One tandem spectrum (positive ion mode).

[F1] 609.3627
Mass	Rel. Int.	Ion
433.3316	100	C27H45O4+
271.2035	79	C19H27O+
109.1006	69	C8H13+
415.3194	49	C27H43O3+
269.1900	42	C19H25O+
253.1928	33	C19H25+
434.3442	29
397.3074	28	C27H41O2+
287.1994	26	C19H27O2+
184.0730	22	C9H12O4+•
Likely formula C33H52O10 ([M+H]+, ion C33H53O10+). This scan alone may not settle the call. Eluted at 329 s.

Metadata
Sample origin: Mus musculus
Acquired on: maXis
Preparation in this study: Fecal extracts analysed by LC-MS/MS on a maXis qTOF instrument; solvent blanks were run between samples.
Sample: treatment: antibiotics (ampicillin, vancomycin, neomycin, metronidazole) and bile acid gavage; method: maXis qTOF, LC-MS/MS; material: feces
Study: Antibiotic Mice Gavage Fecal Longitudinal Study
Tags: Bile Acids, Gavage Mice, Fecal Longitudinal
